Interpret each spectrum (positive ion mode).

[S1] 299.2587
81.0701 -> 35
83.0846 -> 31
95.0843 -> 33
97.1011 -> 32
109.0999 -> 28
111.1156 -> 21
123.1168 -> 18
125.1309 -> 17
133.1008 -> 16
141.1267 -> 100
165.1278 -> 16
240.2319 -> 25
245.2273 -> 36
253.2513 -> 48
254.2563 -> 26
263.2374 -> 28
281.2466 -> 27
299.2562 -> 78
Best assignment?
C18H35O3+; most likely C18H34O3 as [M+H]+. No structure assigned. Estimated probability 0.85. Retention 5.4 min.
Ranked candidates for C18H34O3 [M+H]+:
- 26% 10-Oxooctadecanoic acid, CCCCCCCCC(=O)CCCCCCCCC(=O)O
- 5% FA 18:1+1O, CCCCCCCCC1OC1CCCCCCCC(=O)O
- 69% other
Peak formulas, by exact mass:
- m/z 81.0701 C6H9+
- m/z 83.0846 C6H11+
- m/z 95.0843 C7H11+
- m/z 97.1011 C7H13+
- m/z 109.0999 C8H13+
- m/z 111.1156 C8H15+
- m/z 123.1168 C9H15+
- m/z 133.1008 C10H13+
- m/z 141.1267 C9H17O+
- m/z 253.2513 C17H33O+ (loss of CH2O2)
- m/z 263.2374 C18H31O+ (loss of 2 H2O)
- m/z 281.2466 C18H33O2+ (loss of H2O)
- m/z 299.2562 C18H35O3+ precursor

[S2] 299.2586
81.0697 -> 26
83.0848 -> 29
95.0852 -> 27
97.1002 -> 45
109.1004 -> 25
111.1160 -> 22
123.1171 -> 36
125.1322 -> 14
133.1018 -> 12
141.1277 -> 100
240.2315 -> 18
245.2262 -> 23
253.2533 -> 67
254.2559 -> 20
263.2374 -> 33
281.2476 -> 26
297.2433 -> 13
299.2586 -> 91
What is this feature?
C18H35O3+; most likely C18H34O3 as [M+H]+. No structure assigned. Estimated probability 0.88. Retention 5.4 min.
Ranked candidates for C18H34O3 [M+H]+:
- 26% 10-Oxooctadecanoic acid, CCCCCCCCC(=O)CCCCCCCCC(=O)O
- 5% FA 18:1+1O, CCCCCCCCC1OC1CCCCCCCC(=O)O
- 69% other
Peak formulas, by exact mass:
- m/z 81.0697 C6H9+
- m/z 83.0848 C6H11+
- m/z 95.0852 C7H11+
- m/z 97.1002 C7H13+
- m/z 109.1004 C8H13+
- m/z 111.1160 C8H15+
- m/z 123.1171 C9H15+
- m/z 125.1322 C9H17+
- m/z 141.1277 C9H17O+
- m/z 245.2262 C18H29+ (loss of 3 H2O)
- m/z 263.2374 C18H31O+ (loss of 2 H2O)
- m/z 281.2476 C18H33O2+ (loss of H2O)
- m/z 299.2586 C18H35O3+ precursor

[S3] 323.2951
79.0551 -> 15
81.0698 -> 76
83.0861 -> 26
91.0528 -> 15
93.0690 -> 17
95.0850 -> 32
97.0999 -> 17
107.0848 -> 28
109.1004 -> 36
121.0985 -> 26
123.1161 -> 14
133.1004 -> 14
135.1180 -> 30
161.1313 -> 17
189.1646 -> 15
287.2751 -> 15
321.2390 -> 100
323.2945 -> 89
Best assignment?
Composition C21H39O2+; not identified further. This scan alone may not settle the call. Estimated probability 0.92. Retention 5.5 min.
Peak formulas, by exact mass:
- m/z 81.0698 C6H9+
- m/z 83.0861 C6H11+
- m/z 93.0690 C7H9+
- m/z 95.0850 C7H11+
- m/z 97.0999 C7H13+
- m/z 107.0848 C8H11+
- m/z 109.1004 C8H13+
- m/z 123.1161 C9H15+
- m/z 133.1004 C10H13+
- m/z 161.1313 C12H17+
- m/z 323.2945 C21H39O2+ precursor

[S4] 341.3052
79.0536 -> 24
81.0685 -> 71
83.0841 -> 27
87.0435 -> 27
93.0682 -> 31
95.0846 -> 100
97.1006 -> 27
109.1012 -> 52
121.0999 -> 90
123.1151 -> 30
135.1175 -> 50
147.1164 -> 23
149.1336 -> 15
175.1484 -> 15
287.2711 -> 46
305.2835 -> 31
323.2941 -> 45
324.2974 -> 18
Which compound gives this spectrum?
C21H41O3+; most likely C21H40O3 as [M+H]+. No structure assigned. Estimated probability 0.89. Retention 5.5 min.
Peak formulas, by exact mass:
- m/z 79.0536 C6H7+
- m/z 87.0435 C4H7O2+
- m/z 95.0846 C7H11+
- m/z 97.1006 C7H13+
- m/z 109.1012 C8H13+
- m/z 121.0999 C9H13+
- m/z 147.1164 C11H15+
- m/z 175.1484 C13H19+
- m/z 287.2711 C21H35+ (loss of 3 H2O)
- m/z 305.2835 C21H37O+ (loss of 2 H2O)
- m/z 323.2941 C21H39O2+ (loss of H2O)

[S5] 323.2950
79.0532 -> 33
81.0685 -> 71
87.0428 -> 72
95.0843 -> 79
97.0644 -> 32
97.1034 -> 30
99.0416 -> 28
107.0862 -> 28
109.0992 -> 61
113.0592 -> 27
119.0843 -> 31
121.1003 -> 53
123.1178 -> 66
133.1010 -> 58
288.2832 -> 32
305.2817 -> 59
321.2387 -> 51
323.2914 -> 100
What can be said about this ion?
Composition C21H39O2+; not identified further. Retention 5.5 min.

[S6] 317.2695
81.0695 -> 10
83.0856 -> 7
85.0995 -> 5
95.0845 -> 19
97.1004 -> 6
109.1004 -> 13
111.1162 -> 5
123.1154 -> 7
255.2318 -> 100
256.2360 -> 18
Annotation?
Likely 2-(2-hydroxyethoxy)ethyl tetradecanoate, CCCCCCCCCCCCCC(=O)OCCOCCO or a close isomer (C18H36O4, [M+H]+). Estimated probability 0.73. Retention 5.9 min.
Ranked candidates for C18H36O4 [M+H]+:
- 73% 2-(2-hydroxyethoxy)ethyl tetradecanoate, CCCCCCCCCCCCCC(=O)OCCOCCO
- 27% other
Peak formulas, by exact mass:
- m/z 81.0695 C6H9+
- m/z 83.0856 C6H11+
- m/z 95.0845 C7H11+
- m/z 97.1004 C7H13+
- m/z 109.1004 C8H13+
- m/z 111.1162 C8H15+
- m/z 123.1154 C9H15+
- m/z 255.2318 C16H31O2+ (loss of C2H6O2)

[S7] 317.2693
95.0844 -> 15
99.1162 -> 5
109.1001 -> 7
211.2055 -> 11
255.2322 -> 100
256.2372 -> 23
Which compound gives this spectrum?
Likely 2-(2-hydroxyethoxy)ethyl tetradecanoate, CCCCCCCCCCCCCC(=O)OCCOCCO or a close isomer (C18H36O4, [M+H]+). Estimated probability 0.72. Retention 5.9 min.
Ranked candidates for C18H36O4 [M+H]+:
- 72% 2-(2-hydroxyethoxy)ethyl tetradecanoate, CCCCCCCCCCCCCC(=O)OCCOCCO
- 28% other
Peak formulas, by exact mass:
- m/z 95.0844 C7H11+
- m/z 99.1162 C7H15+
- m/z 109.1001 C8H13+
- m/z 211.2055 C14H27O+
- m/z 255.2322 C16H31O2+ (loss of C2H6O2)

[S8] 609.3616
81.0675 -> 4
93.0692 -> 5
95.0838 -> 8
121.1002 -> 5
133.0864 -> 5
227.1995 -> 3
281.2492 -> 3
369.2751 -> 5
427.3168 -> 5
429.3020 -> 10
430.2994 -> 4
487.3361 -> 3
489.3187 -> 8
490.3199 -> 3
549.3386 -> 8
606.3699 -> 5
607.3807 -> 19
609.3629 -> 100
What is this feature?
Mass differences fit C2H4O2 to 549.3386. Fragments with one fitting formula: 133.0864 C6H13O3+, 121.1002 C9H13+, 93.0692 C7H9+. No confident formula. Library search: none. Retention 5.9 min.

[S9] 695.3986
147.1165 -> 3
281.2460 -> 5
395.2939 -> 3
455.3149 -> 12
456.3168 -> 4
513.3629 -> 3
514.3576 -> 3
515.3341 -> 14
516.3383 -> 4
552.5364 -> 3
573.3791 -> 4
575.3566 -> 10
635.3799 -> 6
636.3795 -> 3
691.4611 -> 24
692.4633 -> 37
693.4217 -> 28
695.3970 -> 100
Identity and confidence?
Mass differences fit C6H12O6 to 515.3341. Fragments with one fitting formula: 147.1165 C11H15+. No confident formula. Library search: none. Retention 5.9 min.

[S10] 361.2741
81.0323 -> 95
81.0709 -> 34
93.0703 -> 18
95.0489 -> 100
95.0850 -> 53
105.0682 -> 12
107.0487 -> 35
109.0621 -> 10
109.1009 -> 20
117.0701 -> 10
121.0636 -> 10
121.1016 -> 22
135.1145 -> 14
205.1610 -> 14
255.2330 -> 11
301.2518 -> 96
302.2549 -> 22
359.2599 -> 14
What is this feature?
Best ion formula, uncertain: C23H37O3+. Estimated probability 0.78. Retention 6.0 min.
Peak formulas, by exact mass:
- m/z 81.0323 C5H5O+
- m/z 93.0703 C7H9+
- m/z 95.0489 C6H7O+
- m/z 95.0850 C7H11+
- m/z 107.0487 C7H7O+
- m/z 109.1009 C8H13+
- m/z 117.0701 C9H9+
- m/z 121.0636 C8H9O+
- m/z 121.1016 C9H13+
- m/z 301.2518 C21H33O+ (loss of C2H4O2)

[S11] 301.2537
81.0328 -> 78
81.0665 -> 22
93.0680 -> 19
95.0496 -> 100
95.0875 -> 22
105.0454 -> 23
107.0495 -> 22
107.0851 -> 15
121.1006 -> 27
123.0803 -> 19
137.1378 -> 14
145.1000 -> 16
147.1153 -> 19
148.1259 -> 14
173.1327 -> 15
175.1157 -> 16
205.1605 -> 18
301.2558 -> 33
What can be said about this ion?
Composition C21H33O+; not identified further. This scan alone may not settle the call. Retention 6.0 min.

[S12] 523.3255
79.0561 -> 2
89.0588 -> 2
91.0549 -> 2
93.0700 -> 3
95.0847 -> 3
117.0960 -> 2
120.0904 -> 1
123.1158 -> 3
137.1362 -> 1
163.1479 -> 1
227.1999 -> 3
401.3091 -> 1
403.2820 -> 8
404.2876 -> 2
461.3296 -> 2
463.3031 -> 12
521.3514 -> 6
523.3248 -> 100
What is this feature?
Best ion formula, uncertain: C27H48NaO8+. This scan alone may not settle the call. Estimated probability 0.65. Retention 6.0 min.
Ranked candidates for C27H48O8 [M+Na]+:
- 24% 2,3-diacetyloxypropyl 12-acetyloxyoctadecanoate, CCCCCCC(CCCCCCCCCCC(=O)OCC(COC(C)=O)OC(C)=O)OC(C)=O
- 3% CCCCCCCC(CCCCCCCCCC(=O)OCC(COC(C)=O)OC(C)=O)OC(C)=O
- 73% other
Peak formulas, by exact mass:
- m/z 93.0700 C7H9+
- m/z 95.0847 C7H11+
- m/z 123.1158 C9H15+
- m/z 163.1479 C12H19+
- m/z 227.1999 C14H27O2+
- m/z 523.3248 C27H48NaO8+ precursor

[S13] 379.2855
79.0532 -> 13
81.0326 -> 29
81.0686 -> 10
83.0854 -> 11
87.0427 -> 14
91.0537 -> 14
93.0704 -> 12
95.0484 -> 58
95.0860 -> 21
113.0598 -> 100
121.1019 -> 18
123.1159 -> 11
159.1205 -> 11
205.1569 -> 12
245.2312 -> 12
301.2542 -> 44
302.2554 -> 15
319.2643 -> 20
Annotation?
Tentatively Persenone A, CCCCCC=CCC=CCCCCCC=CC(=O)CC(O)COC(C)=O or a related isomer (C23H38O4, [M+H]+). Estimated probability 0.50. Retention 6.0 min.
Ranked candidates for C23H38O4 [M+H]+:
- 50% Persenone A, CCCCCC=CCC=CCCCCCC=CC(=O)CC(O)COC(C)=O
- 50% other
Peak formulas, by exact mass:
- m/z 79.0532 C6H7+
- m/z 81.0326 C5H5O+
- m/z 81.0686 C6H9+
- m/z 83.0854 C6H11+
- m/z 91.0537 C7H7+
- m/z 93.0704 C7H9+
- m/z 95.0484 C6H7O+
- m/z 95.0860 C7H11+
- m/z 113.0598 C6H9O2+
- m/z 123.1159 C9H15+
- m/z 205.1569 C14H21O+

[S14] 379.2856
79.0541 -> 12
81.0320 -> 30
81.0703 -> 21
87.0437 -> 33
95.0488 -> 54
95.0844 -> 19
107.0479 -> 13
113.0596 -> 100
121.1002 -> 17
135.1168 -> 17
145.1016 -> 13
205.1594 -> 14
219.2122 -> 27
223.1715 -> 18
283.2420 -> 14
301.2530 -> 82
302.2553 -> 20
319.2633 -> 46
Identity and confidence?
Tentatively Persenone A, CCCCCC=CCC=CCCCCCC=CC(=O)CC(O)COC(C)=O or a related isomer (C23H38O4, [M+H]+). Estimated probability 0.52. Retention 6.0 min.
Ranked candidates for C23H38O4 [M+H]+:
- 52% Persenone A, CCCCCC=CCC=CCCCCCC=CC(=O)CC(O)COC(C)=O
- 48% other
Peak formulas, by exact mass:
- m/z 79.0541 C6H7+
- m/z 81.0703 C6H9+
- m/z 87.0437 C4H7O2+
- m/z 95.0488 C6H7O+
- m/z 95.0844 C7H11+
- m/z 107.0479 C7H7O+
- m/z 113.0596 C6H9O2+
- m/z 121.1002 C9H13+
- m/z 135.1168 C10H15+
- m/z 145.1016 C11H13+
- m/z 283.2420 C21H31+ (loss of C2H8O4)
- m/z 301.2530 C21H33O+ (loss of C2H6O3)
- m/z 319.2633 C21H35O2+ (loss of C2H4O2)

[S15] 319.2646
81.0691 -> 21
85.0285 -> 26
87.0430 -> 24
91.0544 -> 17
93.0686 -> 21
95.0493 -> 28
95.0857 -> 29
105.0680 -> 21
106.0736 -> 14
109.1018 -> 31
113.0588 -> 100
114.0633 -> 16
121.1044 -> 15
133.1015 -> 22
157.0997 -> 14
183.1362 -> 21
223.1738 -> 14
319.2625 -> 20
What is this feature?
Composition C21H35O2+; not identified further. This scan alone may not settle the call. Estimated probability 0.91. Retention 6.0 min.
Peak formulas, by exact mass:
- m/z 81.0691 C6H9+
- m/z 85.0285 C4H5O2+
- m/z 87.0430 C4H7O2+
- m/z 91.0544 C7H7+
- m/z 93.0686 C7H9+
- m/z 95.0493 C6H7O+
- m/z 95.0857 C7H11+
- m/z 109.1018 C8H13+
- m/z 113.0588 C6H9O2+
- m/z 133.1015 C10H13+
- m/z 157.0997 C12H13+
- m/z 319.2625 C21H35O2+ precursor

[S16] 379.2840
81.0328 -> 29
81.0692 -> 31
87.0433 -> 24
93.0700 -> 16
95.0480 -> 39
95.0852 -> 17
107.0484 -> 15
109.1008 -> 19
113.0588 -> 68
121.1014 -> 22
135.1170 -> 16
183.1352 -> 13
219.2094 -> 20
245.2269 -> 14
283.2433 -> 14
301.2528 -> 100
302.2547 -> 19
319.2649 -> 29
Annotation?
Tentatively Persenone A, CCCCCC=CCC=CCCCCCC=CC(=O)CC(O)COC(C)=O or a related isomer (C23H38O4, [M+H]+). Estimated probability 0.51. Retention 6.0 min.
Ranked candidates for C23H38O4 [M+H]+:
- 51% Persenone A, CCCCCC=CCC=CCCCCCC=CC(=O)CC(O)COC(C)=O
- 49% other
Peak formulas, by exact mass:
- m/z 81.0328 C5H5O+
- m/z 81.0692 C6H9+
- m/z 87.0433 C4H7O2+
- m/z 93.0700 C7H9+
- m/z 95.0480 C6H7O+
- m/z 95.0852 C7H11+
- m/z 107.0484 C7H7O+
- m/z 109.1008 C8H13+
- m/z 113.0588 C6H9O2+
- m/z 121.1014 C9H13+
- m/z 135.1170 C10H15+
- m/z 219.2094 C16H27+
- m/z 245.2269 C18H29+
- m/z 301.2528 C21H33O+ (loss of C2H6O3)

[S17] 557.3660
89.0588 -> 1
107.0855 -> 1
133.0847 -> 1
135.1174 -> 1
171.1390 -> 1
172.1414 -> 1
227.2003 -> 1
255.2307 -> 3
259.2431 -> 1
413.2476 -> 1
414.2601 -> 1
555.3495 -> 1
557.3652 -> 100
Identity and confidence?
Best ion formula, uncertain: C28H54NaO9+. Estimated probability 0.66. Retention 6.0 min.
Ranked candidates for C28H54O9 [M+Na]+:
- 30% CCCCC(CC)C(=O)OCCOCCOCCOCCOCCOCCOC(=O)C(CC)CCCC
- 18% CCCCCCCC(=O)OCCOCCOCCOCCOCCOCCOC(=O)CCCCCCC
- 9% CCCCCCCC(=O)OCCOCCOCCOCCOCCOCCOC(=O)C(CC)CCCC
- 43% other
Peak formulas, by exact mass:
- m/z 89.0588 C4H9O2+
- m/z 107.0855 C8H11+
- m/z 133.0847 C6H13O3+
- m/z 227.2003 C14H27O2+
- m/z 255.2307 C16H31O2+
- m/z 413.2476 C20H38NaO7+
- m/z 557.3652 C28H54NaO9+ precursor

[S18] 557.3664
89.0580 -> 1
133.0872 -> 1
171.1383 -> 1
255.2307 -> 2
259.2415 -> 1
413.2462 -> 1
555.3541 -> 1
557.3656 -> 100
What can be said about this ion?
Best ion formula, uncertain: C28H54NaO9+. Estimated probability 0.66. Retention 6.0 min.
Ranked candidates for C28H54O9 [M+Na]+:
- 30% CCCCC(CC)C(=O)OCCOCCOCCOCCOCCOCCOC(=O)C(CC)CCCC
- 18% CCCCCCCC(=O)OCCOCCOCCOCCOCCOCCOC(=O)CCCCCCC
- 9% CCCCCCCC(=O)OCCOCCOCCOCCOCCOCCOC(=O)C(CC)CCCC
- 43% other
Peak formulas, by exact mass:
- m/z 171.1383 C10H19O2+
- m/z 255.2307 C16H31O2+
- m/z 259.2415 C19H31+
- m/z 557.3656 C28H54NaO9+ precursor

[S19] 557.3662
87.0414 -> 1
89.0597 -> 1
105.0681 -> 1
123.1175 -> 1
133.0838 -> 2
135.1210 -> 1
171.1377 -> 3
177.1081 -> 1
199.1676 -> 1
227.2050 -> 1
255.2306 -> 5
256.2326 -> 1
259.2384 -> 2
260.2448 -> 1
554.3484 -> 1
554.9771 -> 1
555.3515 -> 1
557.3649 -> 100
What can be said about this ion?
Tentatively CCCCCCCCCCCCCCCC(=O)OCCOCCOCCOCCOCCOCC(=O)O or a related isomer (C28H54O9, [M+Na]+). This scan alone may not settle the call. Estimated probability 0.67. Retention 6.1 min.
Ranked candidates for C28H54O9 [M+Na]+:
- 67% CCCCCCCCCCCCCCCC(=O)OCCOCCOCCOCCOCCOCC(=O)O
- 33% other
Peak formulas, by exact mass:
- m/z 89.0597 C4H9O2+
- m/z 171.1377 C10H19O2+
- m/z 199.1676 C12H23O2+
- m/z 255.2306 C16H31O2+
- m/z 557.3649 C28H54NaO9+ precursor

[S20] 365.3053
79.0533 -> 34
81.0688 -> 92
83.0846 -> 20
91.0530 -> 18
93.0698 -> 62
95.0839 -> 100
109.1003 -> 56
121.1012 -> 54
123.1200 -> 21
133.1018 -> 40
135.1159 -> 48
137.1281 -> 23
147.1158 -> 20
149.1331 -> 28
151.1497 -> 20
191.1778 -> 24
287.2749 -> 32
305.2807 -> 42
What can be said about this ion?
Composition C23H41O3+; not identified further. Estimated probability 1.00. Retention 6.2 min.
Peak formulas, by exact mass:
- m/z 79.0533 C6H7+
- m/z 81.0688 C6H9+
- m/z 83.0846 C6H11+
- m/z 91.0530 C7H7+
- m/z 93.0698 C7H9+
- m/z 109.1003 C8H13+
- m/z 121.1012 C9H13+
- m/z 135.1159 C10H15+
- m/z 147.1158 C11H15+
- m/z 191.1778 C14H23+

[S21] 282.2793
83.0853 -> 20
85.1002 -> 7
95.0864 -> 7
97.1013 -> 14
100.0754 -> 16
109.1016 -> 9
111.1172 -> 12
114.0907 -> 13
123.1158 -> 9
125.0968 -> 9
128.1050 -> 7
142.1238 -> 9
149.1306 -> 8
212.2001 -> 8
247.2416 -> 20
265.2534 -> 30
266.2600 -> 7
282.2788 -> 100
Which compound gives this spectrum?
Composition C18H36NO+; not identified further. Estimated probability 1.00. Retention 6.2 min.
Peak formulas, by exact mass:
- m/z 83.0853 C6H11+
- m/z 85.1002 C6H13+
- m/z 97.1013 C7H13+
- m/z 100.0754 C5H10NO+
- m/z 109.1016 C8H13+
- m/z 111.1172 C8H15+
- m/z 114.0907 C6H12NO+
- m/z 123.1158 C9H15+
- m/z 212.2001 C13H26NO+ (loss of C5H10)
- m/z 247.2416 C18H31+ (loss of H2O + NH3)
- m/z 282.2788 C18H36NO+ precursor

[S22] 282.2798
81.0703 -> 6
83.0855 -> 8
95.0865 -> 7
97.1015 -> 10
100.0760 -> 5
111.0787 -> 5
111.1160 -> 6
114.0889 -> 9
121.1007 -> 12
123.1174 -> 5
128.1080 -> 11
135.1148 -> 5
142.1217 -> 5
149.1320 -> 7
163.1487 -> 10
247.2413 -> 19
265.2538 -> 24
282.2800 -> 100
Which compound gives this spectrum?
Composition C18H36NO+; not identified further. Estimated probability 0.99. Retention 6.2 min.
Peak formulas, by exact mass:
- m/z 81.0703 C6H9+
- m/z 83.0855 C6H11+
- m/z 97.1015 C7H13+
- m/z 100.0760 C5H10NO+
- m/z 111.1160 C8H15+
- m/z 121.1007 C9H13+
- m/z 123.1174 C9H15+
- m/z 142.1217 C8H16NO+
- m/z 149.1320 C11H17+
- m/z 247.2413 C18H31+ (loss of H2O + NH3)
- m/z 282.2800 C18H36NO+ precursor

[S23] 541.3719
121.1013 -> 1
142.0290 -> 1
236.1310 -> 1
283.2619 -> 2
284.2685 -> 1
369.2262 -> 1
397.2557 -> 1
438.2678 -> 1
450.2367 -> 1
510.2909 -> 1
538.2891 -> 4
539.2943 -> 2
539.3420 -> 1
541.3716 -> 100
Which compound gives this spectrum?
Composition C28H54NaO8+; not identified further. This scan alone may not settle the call. Retention 6.8 min.

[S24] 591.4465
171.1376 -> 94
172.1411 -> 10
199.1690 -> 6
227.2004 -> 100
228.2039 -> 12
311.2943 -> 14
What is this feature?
Likely CCCCCCCCCCCC(=O)OCCOCCOCCOCCOCCOCCOC(=O)CCCCCCC or a close isomer (C32H62O9, [M+H]+). Estimated probability 0.73. Retention 7.3 min.
Ranked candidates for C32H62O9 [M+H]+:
- 73% CCCCCCCCCCCC(=O)OCCOCCOCCOCCOCCOCCOC(=O)CCCCCCC
- 3% CCCCCCCCCCCC(=O)OCCOCCOCCOCCOCCOCCOC(=O)C(CC)CCCC
- 24% other
Peak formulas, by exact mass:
- m/z 171.1376 C10H19O2+
- m/z 199.1690 C12H23O2+
- m/z 227.2004 C14H27O2+
- m/z 311.2943 C20H39O2+

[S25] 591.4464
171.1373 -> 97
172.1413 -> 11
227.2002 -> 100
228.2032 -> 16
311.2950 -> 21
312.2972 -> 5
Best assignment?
Likely CCCCCCCCCCCC(=O)OCCOCCOCCOCCOCCOCCOC(=O)CCCCCCC or a close isomer (C32H62O9, [M+H]+). Estimated probability 0.73. Retention 7.3 min.
Ranked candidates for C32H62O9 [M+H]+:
- 73% CCCCCCCCCCCC(=O)OCCOCCOCCOCCOCCOCCOC(=O)CCCCCCC
- 3% CCCCCCCCCCCC(=O)OCCOCCOCCOCCOCCOCCOC(=O)C(CC)CCCC
- 24% other
Peak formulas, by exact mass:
- m/z 171.1373 C10H19O2+
- m/z 227.2002 C14H27O2+
- m/z 311.2950 C20H39O2+

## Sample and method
Sample origin: Homo sapiens
Instrument: maXis
Material: feces (swab extract)
Extract: 90% ethanol-water
Data set: AMG Veg 500 09222016
